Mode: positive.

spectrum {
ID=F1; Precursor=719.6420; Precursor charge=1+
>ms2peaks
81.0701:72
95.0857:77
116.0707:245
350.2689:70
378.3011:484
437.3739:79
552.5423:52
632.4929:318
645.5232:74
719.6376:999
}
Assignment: Small ions: 116.0707 C5H10NO2+, 95.0857 C7H11+, 81.0701 C6H9+. Formula: undetermined. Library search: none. Elutes at 13.0 min.

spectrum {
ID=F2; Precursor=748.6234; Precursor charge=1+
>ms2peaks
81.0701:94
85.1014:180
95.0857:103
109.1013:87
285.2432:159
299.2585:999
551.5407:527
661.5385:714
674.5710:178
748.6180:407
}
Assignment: Formula candidates: C42H87NO7P+ (92% of fragment height). The first would be C42H86NO7P as [M+H]+. Assuming C42H87NO7P+: peaks explained: 551.5407 C36H71O3+, 299.2585 C18H35O3+, 285.2432 C17H33O3+, 109.1013 C8H13+, 95.0857 C7H11+, 85.1014 C6H13+, 81.0701 C6H9+. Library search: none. Elutes at 13.1 min.

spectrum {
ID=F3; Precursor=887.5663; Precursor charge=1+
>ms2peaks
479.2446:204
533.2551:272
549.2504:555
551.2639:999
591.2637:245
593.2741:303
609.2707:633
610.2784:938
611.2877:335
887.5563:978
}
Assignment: Likely formula C55H74N4O6 ([M+H]+, ion C55H75N4O6+). Elutes at 12.9 min.
Annotated peaks: 533.2551 = C33H33N4O3+; 549.2504 = C33H33N4O4+; 551.2639 = C33H35N4O4+; 591.2637 = C37H37NO6+•; 593.2741 = C35H37N4O5+; 609.2707 = C35H37N4O6+; 610.2784 = C35H38N4O6+•; 611.2877 = C35H39N4O6+

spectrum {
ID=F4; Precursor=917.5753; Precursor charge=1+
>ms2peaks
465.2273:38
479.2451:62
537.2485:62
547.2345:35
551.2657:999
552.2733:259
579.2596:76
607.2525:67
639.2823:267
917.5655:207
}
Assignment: Best ion formula, uncertain: C56H77N4O7+. Elutes at 12.9 min.
Annotated peaks: 537.2485 = C32H33N4O4+; 551.2657 = C33H35N4O4+; 579.2596 = C34H35N4O5+; 639.2823 = C36H39N4O7+
Ranked candidates for C56H76N4O7 [M+H]+: C=Cc1c(C)c2cc3nc(c4c5nc(cc6[nH]c(cc1[nH]2)c(C)c6CC)C(C)=C5C(=O)OC4(OC)C(=O)OC)C(CCC(=O)OCC=C(C)CCCC(C)CCCC(C)CCCC(C)C)C3C (0.11); C=Cc1c2[nH]c(c1C)C=C1N=C(C(=C(O)C(=O)OC)C3=NC(=CC4=NC(=C2)C(C)=C4CC)C(C)=C3C(=O)OC)C(CCC(=O)OCC=C(C)CCCC(C)CCCC(C)CCCC(C)C)C1C (0.06); not listed (0.83)

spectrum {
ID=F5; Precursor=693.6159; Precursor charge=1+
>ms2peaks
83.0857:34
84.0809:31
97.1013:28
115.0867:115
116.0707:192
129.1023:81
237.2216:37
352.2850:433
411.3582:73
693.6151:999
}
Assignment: Likely formula C42H80N2O5 ([M+H]+, ion C42H81N2O5+). This scan alone may not settle the call. Elutes at 12.9 min.
Annotated peaks: 83.0857 = C6H11+; 84.0809 = C5H10N+; 97.1013 = C7H13+; 115.0867 = C5H11N2O+; 116.0707 = C5H10NO2+; 129.1023 = C6H13N2O+; 237.2216 = C16H29O+; 352.2850 = C21H38NO3+; 411.3582 = C24H47N2O3+; 693.6151 = C42H81N2O5+ precursor
Ranked candidates for C42H80N2O5 [M+H]+: CCCCCCCCC=CCCCCCCCC(=O)OC(CCCCCCCCCC)CCCCCCCC(=O)NC(CCCN)C(=O)O (0.12); CCCCCCCCC=CCCCCCCCC(=O)OC(CCCCCCCCCCCCCCCC)CC(=O)NC(CCCN)C(=O)O (in silico) (0.05); CCCCCCCCCCCCCCCC(CC(=O)NC(CCCN)C(=O)O)OC(=O)CCCCCCCCCC1CC1CCCCCC (0.04); not listed (0.79)

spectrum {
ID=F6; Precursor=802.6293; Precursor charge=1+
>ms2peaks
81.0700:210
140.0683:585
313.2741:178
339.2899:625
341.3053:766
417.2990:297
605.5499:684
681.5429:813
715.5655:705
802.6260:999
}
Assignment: Small ions: 81.0700 C6H9+. Formula: undetermined. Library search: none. Elutes at 13.0 min.

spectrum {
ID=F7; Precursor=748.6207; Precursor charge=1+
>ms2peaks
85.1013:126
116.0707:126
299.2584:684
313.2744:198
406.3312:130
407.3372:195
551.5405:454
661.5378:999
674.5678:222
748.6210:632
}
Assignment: Small ions: 116.0707 C5H10NO2+, 85.1013 C6H13+. Formula candidates: C44H82N3O6+ (94% of fragment height). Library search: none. Elutes at 12.8 min.

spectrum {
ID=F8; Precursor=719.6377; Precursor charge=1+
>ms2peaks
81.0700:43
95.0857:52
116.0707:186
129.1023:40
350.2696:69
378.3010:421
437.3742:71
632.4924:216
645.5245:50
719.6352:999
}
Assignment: Small ions: 129.1023 C6H13N2O+, 116.0707 C5H10NO2+, 95.0857 C7H11+, 81.0700 C6H9+. Formula: undetermined. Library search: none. Elutes at 13.0 min.

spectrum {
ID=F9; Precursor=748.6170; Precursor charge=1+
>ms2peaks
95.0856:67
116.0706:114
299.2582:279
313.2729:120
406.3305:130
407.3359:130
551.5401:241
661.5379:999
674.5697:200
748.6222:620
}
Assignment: Small ions: 116.0706 C5H10NO2+, 95.0856 C7H11+. Formula: undetermined. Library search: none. Elutes at 12.9 min.

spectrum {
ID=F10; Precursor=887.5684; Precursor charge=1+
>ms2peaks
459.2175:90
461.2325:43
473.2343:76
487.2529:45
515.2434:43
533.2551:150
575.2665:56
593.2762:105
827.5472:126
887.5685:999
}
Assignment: Best ion formula, uncertain: C55H75N4O6+. Elutes at 13.1 min.
Annotated peaks: 487.2529 = C34H33NO2+•; 533.2551 = C33H33N4O3+; 575.2665 = C35H35N4O4+; 593.2762 = C35H37N4O5+; 827.5472 = C53H71N4O4+ (C2H4O2 lost); 887.5685 = C55H75N4O6+ precursor

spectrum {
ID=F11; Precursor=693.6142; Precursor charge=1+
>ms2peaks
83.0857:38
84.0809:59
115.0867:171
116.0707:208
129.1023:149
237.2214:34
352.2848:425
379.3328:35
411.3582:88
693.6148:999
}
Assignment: Likely formula C42H80N2O5 ([M+H]+, ion C42H81N2O5+). Elutes at 12.8 min.
Annotated peaks: 83.0857 = C6H11+; 84.0809 = C5H10N+; 115.0867 = C5H11N2O+; 116.0707 = C5H10NO2+; 129.1023 = C6H13N2O+; 237.2214 = C16H29O+; 352.2848 = C21H38NO3+; 379.3328 = C23H43N2O2+; 411.3582 = C24H47N2O3+; 693.6148 = C42H81N2O5+ precursor
Ranked candidates for C42H80N2O5 [M+H]+: CCCCCCCCC=CCCCCCCCC(=O)OC(CCCCCCCCCC)CCCCCCCC(=O)NC(CCCN)C(=O)O (0.14); CCCCCCCCC=CCCCCCCCC(=O)OC(CCCCCCCCCCCCCCCC)CC(=O)NC(CCCN)C(=O)O (in silico) (0.07); CCCCCCCCCCCCCCCC(CC(=O)NC(CCCN)C(=O)O)OC(=O)CCCCCCCCCC1CC1CCCCCC (0.05); not listed (0.74)

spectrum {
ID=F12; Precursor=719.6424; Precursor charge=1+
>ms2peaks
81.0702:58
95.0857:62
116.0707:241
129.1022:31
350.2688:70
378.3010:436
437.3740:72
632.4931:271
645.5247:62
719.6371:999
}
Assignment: Small ions: 129.1022 C6H13N2O+, 116.0707 C5H10NO2+, 95.0857 C7H11+, 81.0702 C6H9+. Formula: undetermined. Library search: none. Elutes at 13.1 min.

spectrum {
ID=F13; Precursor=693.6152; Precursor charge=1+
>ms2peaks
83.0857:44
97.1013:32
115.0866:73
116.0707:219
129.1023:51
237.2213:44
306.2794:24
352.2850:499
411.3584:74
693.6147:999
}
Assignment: Likely formula C42H80N2O5 ([M+H]+, ion C42H81N2O5+). This scan alone may not settle the call. Elutes at 13.1 min.
Annotated peaks: 83.0857 = C6H11+; 97.1013 = C7H13+; 115.0866 = C5H11N2O+; 116.0707 = C5H10NO2+; 129.1023 = C6H13N2O+; 237.2213 = C16H29O+; 306.2794 = C20H36NO+; 352.2850 = C21H38NO3+; 411.3584 = C24H47N2O3+; 693.6147 = C42H81N2O5+ precursor
Ranked candidates for C42H80N2O5 [M+H]+: CCCCCCCCC=CCCCCCCCC(=O)OC(CCCCCCCCCC)CCCCCCCC(=O)NC(CCCN)C(=O)O (0.04); CCCCCCCCCCCCCCCC(CC(=O)NC(CCCN)C(=O)O)OC(=O)CCCCCCCCCC1CC1CCCCCC (0.04); CCCCCCCCCC=CCCCCCCCC(=O)OC(CCCCCCCCC)CCCCCCCC(=O)NC(CCCN)C(=O)O (0.03); not listed (0.89)

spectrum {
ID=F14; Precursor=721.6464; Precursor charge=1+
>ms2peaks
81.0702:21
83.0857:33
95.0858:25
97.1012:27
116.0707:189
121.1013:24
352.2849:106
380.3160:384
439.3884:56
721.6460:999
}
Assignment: Small ions: 121.1013 C9H13+, 116.0707 C5H10NO2+, 97.1012 C7H13+, 95.0858 C7H11+, 83.0857 C6H11+, 81.0702 C6H9+. Formula candidates: C44H85N2O5+ (100% of fragment height). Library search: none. Elutes at 12.8 min.

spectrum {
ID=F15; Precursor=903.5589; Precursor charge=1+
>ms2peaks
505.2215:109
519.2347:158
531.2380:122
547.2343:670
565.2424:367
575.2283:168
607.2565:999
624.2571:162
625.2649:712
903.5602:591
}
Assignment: Likely formula C55H74N4O7 ([M+H]+, ion C55H75N4O7+). Elutes at 13.1 min.
Annotated peaks: 505.2215 = C30H33O7+; 519.2347 = C29H33N3O6+•; 547.2343 = C33H31N4O4+; 575.2283 = C34H31N4O5+; 607.2565 = C35H35N4O6+; 624.2571 = C35H36N4O7+•; 625.2649 = C35H37N4O7+; 903.5602 = C55H75N4O7+ precursor
Ranked candidates for C55H74N4O7 [M+H]+: C=Cc1c(C)c2cc3nc(c4c5nc(cc6[nH]c(cc1[nH]2)c(C)c6CC)C(C)=C5C(=O)OC4(O)C(=O)OC)C(CCC(=O)OCC=C(C)CCCC(C)CCCC(C)CCCC(C)C)C3C (0.29); C=Cc1c(C)c2cc3nc(c4c5[nH]c(cc6nc(cc1[nH]2)C(CO)=C6CC)c(C)c5C(=O)C4(O)C(=O)OC)C(CCC(=O)OCC=C(C)CCCC(C)CCCC(C)CCCC(C)C)C3C (in silico) (0.09); not listed (0.62)

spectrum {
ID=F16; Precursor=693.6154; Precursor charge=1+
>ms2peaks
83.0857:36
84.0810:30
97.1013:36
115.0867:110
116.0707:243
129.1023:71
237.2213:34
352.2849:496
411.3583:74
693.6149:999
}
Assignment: Likely formula C42H80N2O5 ([M+H]+, ion C42H81N2O5+). This scan alone may not settle the call. Elutes at 13.0 min.
Annotated peaks: 83.0857 = C6H11+; 84.0810 = C5H10N+; 97.1013 = C7H13+; 115.0867 = C5H11N2O+; 116.0707 = C5H10NO2+; 129.1023 = C6H13N2O+; 237.2213 = C16H29O+; 352.2849 = C21H38NO3+; 411.3583 = C24H47N2O3+; 693.6149 = C42H81N2O5+ precursor
Ranked candidates for C42H80N2O5 [M+H]+: CCCCCCCCC=CCCCCCCCC(=O)OC(CCCCCCCCCC)CCCCCCCC(=O)NC(CCCN)C(=O)O (0.10); CCCCCCCCC=CCCCCCCCC(=O)OC(CCCCCCCCCCCCCCCC)CC(=O)NC(CCCN)C(=O)O (in silico) (0.05); CCCCCCCCCCCCCCCC(CC(=O)NC(CCCN)C(=O)O)OC(=O)CCCCCCCCCC1CC1CCCCCC (0.03); not listed (0.82)

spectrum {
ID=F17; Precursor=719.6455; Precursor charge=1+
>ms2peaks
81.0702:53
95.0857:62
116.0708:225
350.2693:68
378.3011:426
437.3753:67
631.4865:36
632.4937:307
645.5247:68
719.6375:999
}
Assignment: Small ions: 116.0708 C5H10NO2+, 95.0857 C7H11+, 81.0702 C6H9+. Formula: undetermined. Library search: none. Elutes at 13.1 min.

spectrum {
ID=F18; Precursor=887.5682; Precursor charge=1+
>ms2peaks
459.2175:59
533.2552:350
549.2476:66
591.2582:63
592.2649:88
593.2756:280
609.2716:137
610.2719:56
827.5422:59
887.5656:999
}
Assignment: Likely formula C55H74N4O6 ([M+H]+, ion C55H75N4O6+). Class: Tetrapyrroles and derivatives. Elutes at 13.0 min.
Annotated peaks: 533.2552 = C33H33N4O3+; 591.2582 = C35H35N4O5+; 593.2756 = C35H37N4O5+; 609.2716 = C35H37N4O6+; 887.5656 = C55H75N4O6+ precursor

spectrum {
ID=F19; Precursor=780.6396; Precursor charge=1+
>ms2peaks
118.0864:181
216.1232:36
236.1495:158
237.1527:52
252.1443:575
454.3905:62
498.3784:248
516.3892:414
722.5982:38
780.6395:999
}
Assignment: Best ion formula, uncertain: C46H86NO8+. Elutes at 13.2 min.
Annotated peaks: 118.0864 = C5H12NO2+; 216.1232 = C10H18NO4+; 236.1495 = C10H22NO5+; 252.1443 = C10H22NO6+; 454.3905 = C27H52NO4+; 498.3784 = C28H52NO6+; 516.3892 = C28H54NO7+; 780.6395 = C46H86NO8+ precursor

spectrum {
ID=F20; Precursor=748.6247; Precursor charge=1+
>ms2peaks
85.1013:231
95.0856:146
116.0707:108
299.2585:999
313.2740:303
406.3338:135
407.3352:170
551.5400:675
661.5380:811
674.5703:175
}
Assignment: Small ions: 116.0707 C5H10NO2+, 95.0856 C7H11+, 85.1013 C6H13+. Formula: undetermined. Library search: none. Elutes at 12.8 min.

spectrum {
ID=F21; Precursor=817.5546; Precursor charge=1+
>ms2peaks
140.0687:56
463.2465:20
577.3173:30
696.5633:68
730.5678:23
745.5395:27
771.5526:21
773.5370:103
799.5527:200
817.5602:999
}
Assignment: Formula: undetermined. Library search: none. Elutes at 12.9 min.

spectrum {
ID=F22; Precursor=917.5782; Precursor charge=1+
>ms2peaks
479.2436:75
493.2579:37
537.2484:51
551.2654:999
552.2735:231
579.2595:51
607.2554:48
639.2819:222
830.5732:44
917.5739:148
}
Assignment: Best ion formula, uncertain: C56H77N4O7+. Elutes at 12.8 min.
Annotated peaks: 537.2484 = C32H33N4O4+; 551.2654 = C33H35N4O4+; 579.2595 = C34H35N4O5+; 607.2554 = C35H35N4O6+; 639.2819 = C36H39N4O7+; 830.5732 = C55H76NO5+ (CHN3O2 lost); 917.5739 = C56H77N4O7+ precursor
Ranked candidates for C56H76N4O7 [M+H]+: C=Cc1c(C)c2cc3nc(c4c5nc(cc6[nH]c(cc1[nH]2)c(C)c6CC)C(C)=C5C(=O)OC4(OC)C(=O)OC)C(CCC(=O)OCC=C(C)CCCC(C)CCCC(C)CCCC(C)C)C3C (0.12); C=Cc1c2[nH]c(c1C)C=C1N=C(C(=C(O)C(=O)OC)C3=NC(=CC4=NC(=C2)C(C)=C4CC)C(C)=C3C(=O)OC)C(CCC(=O)OCC=C(C)CCCC(C)CCCC(C)CCCC(C)C)C1C (0.06); not listed (0.82)

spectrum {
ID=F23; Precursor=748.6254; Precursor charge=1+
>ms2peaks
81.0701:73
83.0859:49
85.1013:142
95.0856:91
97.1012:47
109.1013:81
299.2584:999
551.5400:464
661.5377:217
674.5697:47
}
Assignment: Formula candidates: C49H82NO4+ (89% of fragment height). Assuming C49H82NO4+: peaks explained: 551.5400 C36H71O3+, 299.2584 C18H35O3+, 109.1013 C8H13+, 97.1012 C7H13+, 95.0856 C7H11+, 85.1013 C6H13+, 83.0859 C6H11+, 81.0701 C6H9+. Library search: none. Elutes at 13.0 min.

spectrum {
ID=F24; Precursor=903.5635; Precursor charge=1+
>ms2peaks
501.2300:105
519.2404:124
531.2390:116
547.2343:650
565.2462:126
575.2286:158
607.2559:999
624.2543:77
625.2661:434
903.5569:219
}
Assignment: Likely formula C55H74N4O7 ([M+H]+, ion C55H75N4O7+). Class: Tetrapyrroles and derivatives. Elutes at 12.9 min.
Annotated peaks: 547.2343 = C33H31N4O4+; 565.2462 = C33H33N4O5+; 575.2286 = C34H31N4O5+; 607.2559 = C35H35N4O6+; 625.2661 = C35H37N4O7+; 903.5569 = C55H75N4O7+ precursor
Ranked candidates for C55H74N4O7 [M+H]+: C=Cc1c(C)c2cc3nc(c4c5nc(cc6[nH]c(cc1[nH]2)c(C)c6CC)C(C)=C5C(=O)OC4(O)C(=O)OC)C(CCC(=O)OCC=C(C)CCCC(C)CCCC(C)CCCC(C)C)C3C (0.29); C=Cc1c(C)c2cc3nc(c4c5[nH]c(cc6nc(cc1[nH]2)C(CO)=C6CC)c(C)c5C(=O)C4(O)C(=O)OC)C(CCC(=O)OCC=C(C)CCCC(C)CCCC(C)CCCC(C)C)C3C (in silico) (0.09); not listed (0.62)

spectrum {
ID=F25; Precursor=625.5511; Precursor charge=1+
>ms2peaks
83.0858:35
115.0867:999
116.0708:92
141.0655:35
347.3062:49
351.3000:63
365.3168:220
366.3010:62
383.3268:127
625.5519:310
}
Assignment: Likely formula C37H72N2O5 ([M+H]+, ion C37H73N2O5+). Class: Carboxylic acids and derivatives. Elutes at 13.0 min.
Annotated peaks: 115.0867 = C5H11N2O+; 116.0708 = C5H10NO2+; 351.3000 = C21H39N2O2+; 365.3168 = C22H41N2O2+; 366.3010 = C22H40NO3+; 383.3268 = C22H43N2O3+; 625.5519 = C37H73N2O5+ precursor
Ranked candidates for C37H72N2O5 [M+H]+: Ornithine-containing lipid, CC(C)CCCCCCCCCCCC(=O)OC(CCCCCCCCCCCC(C)C)CC(=O)NC(CCCN)C(=O)O (0.14); CCCCCCCCCCCCCCCC(=O)OC(CCCCCCCC)CCCCCCC(=O)NC(CCCN)C(=O)O (0.04); not listed (0.82)

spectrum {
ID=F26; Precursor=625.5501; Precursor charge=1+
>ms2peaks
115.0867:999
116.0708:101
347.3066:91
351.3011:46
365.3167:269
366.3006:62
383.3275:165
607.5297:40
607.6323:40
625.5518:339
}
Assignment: Likely formula C37H72N2O5 ([M+H]+, ion C37H73N2O5+). Elutes at 12.8 min.
Annotated peaks: 115.0867 = C5H11N2O+; 116.0708 = C5H10NO2+; 351.3011 = C21H39N2O2+; 365.3167 = C22H41N2O2+; 366.3006 = C22H40NO3+; 383.3275 = C22H43N2O3+; 625.5518 = C37H73N2O5+ precursor
Ranked candidates for C37H72N2O5 [M+H]+: Ornithine-containing lipid, CC(C)CCCCCCCCCCCC(=O)OC(CCCCCCCCCCCC(C)C)CC(=O)NC(CCCN)C(=O)O (0.14); CCCCCCCCCCCCCCCC(=O)OC(CCCCCCCC)CCCCCCC(=O)NC(CCCN)C(=O)O (0.04); not listed (0.82)

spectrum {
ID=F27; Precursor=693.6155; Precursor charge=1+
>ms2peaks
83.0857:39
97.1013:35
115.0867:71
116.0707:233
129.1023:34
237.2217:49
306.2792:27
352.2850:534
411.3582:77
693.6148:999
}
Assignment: Likely formula C42H80N2O5 ([M+H]+, ion C42H81N2O5+). Class: Carboxylic acids and derivatives. This scan alone may not settle the call. Elutes at 13.2 min.
Annotated peaks: 83.0857 = C6H11+; 97.1013 = C7H13+; 115.0867 = C5H11N2O+; 116.0707 = C5H10NO2+; 129.1023 = C6H13N2O+; 237.2217 = C16H29O+; 306.2792 = C20H36NO+; 352.2850 = C21H38NO3+; 411.3582 = C24H47N2O3+; 693.6148 = C42H81N2O5+ precursor
Ranked candidates for C42H80N2O5 [M+H]+: CCCCCCCCC=CCCCCCCCC(=O)OC(CCCCCCCCCC)CCCCCCCC(=O)NC(CCCN)C(=O)O (0.10); CCCCCCCCC=CCCCCCCCC(=O)OC(CCCCCCCCCCCCCCCC)CC(=O)NC(CCCN)C(=O)O (in silico) (0.05); CCCCCCCCCCCCCCCC(CC(=O)NC(CCCN)C(=O)O)OC(=O)CCCCCCCCCC1CC1CCCCCC (0.03); not listed (0.82)

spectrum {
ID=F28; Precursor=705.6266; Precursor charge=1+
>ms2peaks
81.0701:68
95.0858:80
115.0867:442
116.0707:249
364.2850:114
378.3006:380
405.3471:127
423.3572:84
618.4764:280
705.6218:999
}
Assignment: Small ions: 116.0707 C5H10NO2+, 115.0867 C5H11N2O+, 95.0858 C7H11+, 81.0701 C6H9+. Formula: undetermined. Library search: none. Elutes at 12.8 min.

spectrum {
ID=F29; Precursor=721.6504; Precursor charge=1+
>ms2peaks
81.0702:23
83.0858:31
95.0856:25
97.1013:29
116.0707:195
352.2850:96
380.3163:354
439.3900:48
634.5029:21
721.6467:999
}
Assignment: Small ions: 116.0707 C5H10NO2+, 97.1013 C7H13+, 95.0856 C7H11+, 83.0858 C6H11+, 81.0702 C6H9+. Formula: undetermined. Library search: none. Elutes at 12.9 min.

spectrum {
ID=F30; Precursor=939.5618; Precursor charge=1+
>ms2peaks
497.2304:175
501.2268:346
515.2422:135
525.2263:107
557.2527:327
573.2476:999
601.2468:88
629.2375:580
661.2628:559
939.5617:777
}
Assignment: Best ion formula, uncertain: C56H76N4NaO7+. This ion alone may not settle the call. Elutes at 12.8 min.
Annotated peaks: 601.2468 = C36H33N4O5+; 629.2375 = C35H34N4NaO6+; 661.2628 = C36H38N4NaO7+; 939.5617 = C56H76N4NaO7+ precursor

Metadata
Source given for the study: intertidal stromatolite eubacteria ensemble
MS platform: Q Exactive
Preparation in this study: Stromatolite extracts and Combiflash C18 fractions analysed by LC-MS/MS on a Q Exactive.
Material: stromatolite
Setting: intertidal pool
Flag: 10
Dataset: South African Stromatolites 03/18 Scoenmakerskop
